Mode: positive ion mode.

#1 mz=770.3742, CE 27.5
134.0965 / 1000 "C9H12N+"; 147.0441 / 761 "C9H7O2+"; 252.1228 / 758 "C13H18NO4+"; 210.1126 / 599 "C11H16NO3+"; 91.0548 / 532 "C7H7+"; 119.0493 / 522 "C8H7O+"; 261.1647 / 91 "C20H21+"; 710.3560 / 78 "C39H52NO11+ (loss of C2H4O2)"; 279.1745 / 77 "C20H23O+"; 107.0495 / 73 "C7H7O+"; 608.3190 / 73; 135.1001 / 68; 770.3671 / 66 "precursor"; 195.1158 / 65; 194.1185 / 63 "C11H16NO2+"; 119.0858 / 59 "C9H11+"; 246.1407 / 57; 133.1013 / 49 "C10H13+"; 297.1836 / 49; 189.0547 / 45 "C11H9O3+"; 105.0702 / 43 "C8H9+"; 143.0854 / 43 "C11H11+"; 251.1800 / 42 "C19H23+"
Assignment: C41H56NO13+; most likely C41H55NO13 as [M+H]+. No structure assigned. Class: Prenol lipids.

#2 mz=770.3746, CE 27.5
210.1124 / 1000 "C11H16NO3+"; 91.0548 / 733 "C7H7+"; 134.0965 / 286 "C9H12N+"; 119.0493 / 162 "C8H7O+"; 261.1634 / 103 "C20H21+"; 252.1226 / 97 "C13H18NO4+"; 710.3502 / 80; 770.3749 / 76 "precursor"; 147.0441 / 69 "C9H7O2+"; 279.1750 / 69 "C20H23O+"; 231.1167 / 67 "C18H15+"; 650.3307 / 62; 246.1413 / 60; 530.2912 / 57 "C33H40NO5+"; 195.1172 / 46 "C15H15+"
Assignment: Tentatively 2alpha-Acetoxy-2'beta-deacetylaustrospicatine, C=C1C(OC(=O)C(O)C(c2ccccc2)N(C)C)CC(OC(C)=O)C2(C)C(OC(C)=O)C(OC(C)=O)C3=C(C)C(OC(C)=O)CC(C(OC(C)=O)C12)C3(C)C or a related isomer (C41H55NO13, [M+H]+). Class: Prenol lipids.
Ranked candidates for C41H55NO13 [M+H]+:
- 2alpha-Acetoxy-2'beta-deacetylaustrospicatine, C=C1C(OC(=O)C(O)C(c2ccccc2)N(C)C)CC(OC(C)=O)C2(C)C(OC(C)=O)C(OC(C)=O)C3=C(C)C(OC(C)=O)CC(C(OC(C)=O)C12)C3(C)C, p=28%
- something else, p=72%

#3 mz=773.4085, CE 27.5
773.4075 / 1000 "precursor"; 61.0291 / 39 "C2H5O2+"; 465.2101 / 37 "C22H34NaO9+"; 95.0863 / 32 "C7H11+"; 407.1360 / 32; 73.0291 / 31 "C3H5O2+"; 127.0390 / 29 "C6H7O3+"; 93.0702 / 28 "C7H9+"; 55.0690 / 23
Assignment: Ion formula probably C40H62NaO13+.

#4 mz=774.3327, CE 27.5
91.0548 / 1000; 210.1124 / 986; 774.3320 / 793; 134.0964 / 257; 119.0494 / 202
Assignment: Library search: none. No formula scored well. By mass alone: 134.0964 C9H12N+, 91.0548 C7H7+.

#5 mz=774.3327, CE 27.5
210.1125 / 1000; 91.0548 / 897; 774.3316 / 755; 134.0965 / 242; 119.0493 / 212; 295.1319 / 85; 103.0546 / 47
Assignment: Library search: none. No formula scored well. By mass alone: 134.0965 C9H12N+, 91.0548 C7H7+.

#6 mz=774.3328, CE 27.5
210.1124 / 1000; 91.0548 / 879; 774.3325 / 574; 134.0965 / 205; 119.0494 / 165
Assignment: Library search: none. No formula scored well. By mass alone: 134.0965 C9H12N+, 91.0548 C7H7+.

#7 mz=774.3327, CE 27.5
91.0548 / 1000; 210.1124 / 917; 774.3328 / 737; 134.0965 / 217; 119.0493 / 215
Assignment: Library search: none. No formula scored well. By mass alone: 134.0965 C9H12N+, 91.0548 C7H7+.

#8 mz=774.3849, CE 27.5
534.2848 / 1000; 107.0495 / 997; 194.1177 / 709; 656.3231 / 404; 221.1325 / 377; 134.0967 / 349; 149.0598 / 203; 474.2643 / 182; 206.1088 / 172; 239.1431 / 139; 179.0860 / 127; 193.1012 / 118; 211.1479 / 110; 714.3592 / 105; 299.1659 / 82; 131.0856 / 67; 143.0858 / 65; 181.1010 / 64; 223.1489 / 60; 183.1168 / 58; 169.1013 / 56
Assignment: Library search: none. No formula scored well. By mass alone: 169.1013 C13H13+, 143.0858 C11H11+, 134.0967 C9H12N+, 131.0856 C10H11+, 107.0495 C7H7O+.

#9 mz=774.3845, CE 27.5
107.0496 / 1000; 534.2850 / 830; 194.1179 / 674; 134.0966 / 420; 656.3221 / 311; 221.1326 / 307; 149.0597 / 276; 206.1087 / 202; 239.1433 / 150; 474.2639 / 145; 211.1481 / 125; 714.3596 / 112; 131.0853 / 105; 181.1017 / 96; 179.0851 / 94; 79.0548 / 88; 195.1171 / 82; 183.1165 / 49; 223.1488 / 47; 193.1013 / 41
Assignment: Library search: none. No formula scored well. By mass alone: 134.0966 C9H12N+, 131.0853 C10H11+, 107.0496 C7H7O+, 79.0548 C6H7+.

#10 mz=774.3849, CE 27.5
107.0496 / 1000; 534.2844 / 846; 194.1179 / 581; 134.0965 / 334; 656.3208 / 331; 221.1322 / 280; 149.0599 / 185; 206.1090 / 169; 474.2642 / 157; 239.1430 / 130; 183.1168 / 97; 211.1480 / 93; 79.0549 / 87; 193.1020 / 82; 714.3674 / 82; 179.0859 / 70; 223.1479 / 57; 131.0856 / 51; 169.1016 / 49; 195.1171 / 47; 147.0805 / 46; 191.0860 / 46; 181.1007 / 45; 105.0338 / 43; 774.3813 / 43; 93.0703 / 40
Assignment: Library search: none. No formula scored well. By mass alone: 134.0965 C9H12N+, 131.0856 C10H11+, 107.0496 C7H7O+.

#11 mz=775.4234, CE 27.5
775.4235 / 1000 "precursor"; 465.2107 / 173 "C22H34NaO9+"; 93.0705 / 60 "C7H9+"; 551.2833 / 60 "C27H44NaO10+"; 79.0549 / 59 "C6H7+"; 243.0839 / 49 "C9H16NaO6+"; 105.0703 / 48 "C8H9+"; 67.0550 / 43 "C5H7+"; 85.0290 / 42 "C4H5O2+"; 147.1169 / 39 "C11H15+"; 81.0705 / 38 "C6H9+"; 91.0546 / 36 "C7H7+"; 61.0292 / 35 "C2H5O2+"; 171.1169 / 33 "C13H15+"; 95.0861 / 31 "C7H11+"; 333.2048 / 31 "C18H30NaO4+"; 97.0289 / 30 "C5H5O2+"; 107.0495 / 30 "C7H7O+"; 91.0394 / 28 "C3H7O3+"; 133.1014 / 27 "C10H13+"; 119.0858 / 26 "C9H11+"; 107.0861 / 24 "C8H11+"; 69.0343 / 23 "C4H5O+"; 95.0496 / 14 "C6H7O+"; 194.1180 / 14; 535.2901 / 14 "C29H43O9+"; 69.0707 / 13 "C5H9+"; 73.0290 / 13 "C3H5O2+"
Assignment: C40H64NaO13+; most likely C40H64O13 as [M+Na]+. No structure assigned.

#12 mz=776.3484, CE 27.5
776.3486 / 1000 "precursor"; 91.0548 / 589 "C7H7+"; 210.1127 / 502 "C11H16NO3+"; 134.0965 / 235 "C9H12N+"; 131.0493 / 144 "C9H7O+"; 119.0493 / 115 "C8H7O+"; 239.1433 / 63 "C17H19O+"; 267.1388 / 52 "C18H19O2+"; 211.1131 / 50; 103.0549 / 35 "C8H7+"; 155.0860 / 33 "C12H11+"; 159.0809 / 33 "C11H11O+"; 157.1010 / 32 "C12H13+"; 105.0702 / 30 "C8H9+"; 169.1010 / 30 "C13H13+"; 133.0648 / 26 "C9H9O+"; 195.1173 / 26 "C15H15+"; 197.0977 / 26; 107.0491 / 24 "C7H7O+"; 119.0862 / 24 "C9H11+"
Assignment: Ion formula probably C39H54NO15+.

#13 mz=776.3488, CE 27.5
91.0548 / 1000 "C7H7+"; 210.1124 / 771 "C11H16NO3+"; 776.3477 / 573 "precursor"; 134.0965 / 278 "C9H12N+"; 119.0494 / 193 "C8H7O+"
Assignment: Ion formula probably C39H54NO15+.

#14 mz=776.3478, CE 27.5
776.3472 / 1000 "precursor"; 91.0548 / 449 "C7H7+"; 210.1130 / 279 "C11H16NO3+"; 134.0966 / 246 "C9H12N+"; 119.0494 / 79 "C8H7O+"; 185.0966 / 77 "C13H13O+"; 267.1388 / 76 "C18H19O2+"; 239.1433 / 71 "C17H19O+"; 131.0496 / 63 "C9H7O+"; 107.0496 / 53 "C7H7O+"; 143.0856 / 48 "C11H11+"; 157.1012 / 30 "C12H13+"; 159.0802 / 30 "C11H11O+"; 197.0962 / 29 "C14H13O+"; 155.0855 / 28 "C12H11+"; 285.1493 / 28 "C18H21O3+"; 169.1014 / 26 "C13H13+"; 201.0917 / 24 "C13H13O2+"; 211.1480 / 24 "C16H19+"; 95.0496 / 23 "C6H7O+"; 145.1017 / 22 "C11H13+"; 195.1171 / 22 "C15H15+"; 221.1330 / 22 "C17H17+"; 327.1603 / 22 "C20H23O4+"; 171.1167 / 21 "C13H15+"; 183.0814 / 21 "C13H11O+"; 199.0761 / 21 "C13H11O2+"; 197.1330 / 20 "C15H17+"
Assignment: Ion formula probably C39H54NO15+.

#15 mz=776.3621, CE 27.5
107.0496 / 1000 "C7H7O+"; 598.2799 / 664 "C36H40NO7+ (loss of C7H14O5)"; 180.1027 / 663 "C10H14NO2+"; 209.1325 / 644 "C16H17+"; 120.0810 / 446 "C8H10N+"; 105.0339 / 416 "C7H5O+"; 237.1273 / 385 "C17H17O+"; 219.1172 / 384 "C17H15+"; 194.1085 / 335 "C15H14+•"; 179.0853 / 248 "C14H11+"; 149.0596 / 227 "C9H9O2+"; 204.0939 / 184 "C16H12+•"; 167.0855 / 181 "C13H11+"; 580.2698 / 179 "C36H38NO6+ (loss of C7H16O6)"; 181.1010 / 171 "C14H13+"; 255.1367 / 156; 297.1485 / 124 "C19H21O3+"; 165.0700 / 109 "C13H9+"; 476.2402 / 106 "C26H36O8+•"; 193.1012 / 105 "C15H13+"; 169.1015 / 100 "C13H13+"; 79.0549 / 99 "C6H7+"; 195.1166 / 95 "C15H15+"; 222.1043 / 92; 458.2317 / 78 "C29H32NO4+"; 207.1171 / 69 "C16H15+"; 221.1320 / 63 "C17H17+"; 136.0765 / 60 "C8H10NO+"
Assignment: C43H54NO12+; most likely C43H53NO12 as [M+H]+. No structure assigned.

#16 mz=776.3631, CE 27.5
107.0495 / 1000 "C7H7O+"; 598.2795 / 703 "C36H40NO7+ (loss of C7H14O5)"; 209.1325 / 582 "C16H17+"; 180.1027 / 552 "C10H14NO2+"; 105.0340 / 404 "C7H5O+"; 120.0810 / 400 "C8H10N+"; 237.1269 / 307 "C17H17O+"; 219.1163 / 293 "C17H15+"; 194.1088 / 265 "C15H14+•"; 149.0598 / 222 "C9H9O2+"; 179.0849 / 204 "C14H11+"; 204.0933 / 198 "C16H12+•"; 255.1376 / 193 "C17H19O2+"; 580.2677 / 185 "C33H40O9+•"; 167.0858 / 183 "C13H11+"; 181.1007 / 155 "C14H13+"; 476.2444 / 114 "C29H34NO5+"; 297.1489 / 107 "C19H21O3+"; 222.1046 / 97; 79.0549 / 87 "C6H7+"; 169.1009 / 86 "C13H13+"; 195.1167 / 81 "C15H15+"; 401.1723 / 76; 458.2352 / 76; 136.0756 / 46 "C8H10NO+"; 165.0703 / 46 "C13H9+"; 221.1325 / 41 "C17H17+"; 251.1437 / 41 "C18H19O+"
Assignment: C43H54NO12+; most likely C43H53NO12 as [M+H]+. No structure assigned.

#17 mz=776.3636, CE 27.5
107.0495 / 1000 "C7H7O+"; 180.1026 / 666 "C10H14NO2+"; 209.1323 / 451 "C16H17+"; 598.2800 / 442 "C36H40NO7+ (loss of C7H14O5)"; 476.2432 / 343 "C29H34NO5+"; 237.1274 / 316 "C17H17O+"; 120.0809 / 284 "C8H10N+"; 105.0340 / 270 "C7H5O+"; 219.1169 / 269 "C17H15+"; 194.1088 / 250 "C15H14+•"; 149.0597 / 237 "C9H9O2+"; 179.0855 / 185 "C14H11+"; 155.0854 / 152 "C12H11+"; 167.0854 / 143 "C13H11+"; 193.1012 / 141 "C15H13+"; 204.0936 / 140 "C16H12+•"; 105.0703 / 131 "C8H9+"; 181.1011 / 127 "C14H13+"; 195.1171 / 113 "C15H15+"; 207.1168 / 103 "C16H15+"; 222.1050 / 101 "C16H14O+•"; 776.3601 / 96 "precursor"; 169.1015 / 89 "C13H13+"; 79.0548 / 87 "C6H7+"; 134.0965 / 76 "C9H12N+"; 297.1478 / 71; 416.2207 / 65; 359.1655 / 63 "C24H23O3+"
Assignment: C43H54NO12+; most likely C43H53NO12 as [M+H]+. No structure assigned.

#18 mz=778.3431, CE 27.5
131.0493 / 1000 "C9H7O+"; 103.0547 / 302 "C8H7+"; 105.0339 / 108 "C7H5O+"
Assignment: C42H52NO13+; most likely C42H48O13 as [M+NH4]+. No structure assigned.
Ranked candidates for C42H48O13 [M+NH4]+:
- CC(=O)OC1CC2OCC2(OC(C)=O)C2C(OC(C)=O)C3(C(C)(C)O)CC(OC(=O)C=Cc4ccccc4)C(C)=C3C(O)C(OC(=O)c3ccccc3)C12C, p=10%
- something else, p=90%

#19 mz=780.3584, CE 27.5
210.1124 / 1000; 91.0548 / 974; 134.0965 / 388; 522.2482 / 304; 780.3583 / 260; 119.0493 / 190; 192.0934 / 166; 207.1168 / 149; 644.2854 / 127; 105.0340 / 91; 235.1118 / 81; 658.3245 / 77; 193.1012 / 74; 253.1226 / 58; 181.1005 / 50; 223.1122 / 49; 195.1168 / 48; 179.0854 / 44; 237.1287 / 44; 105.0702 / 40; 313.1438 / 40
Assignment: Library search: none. No formula scored well. By mass alone: 134.0965 C9H12N+, 91.0548 C7H7+.

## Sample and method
Study organism: Taxus wallichiana var. chinensis
MS platform: Q Exactive
Project: Reference metabolome of Taxus wallichiana var. chinensis, several tissues, redundant spectra removed
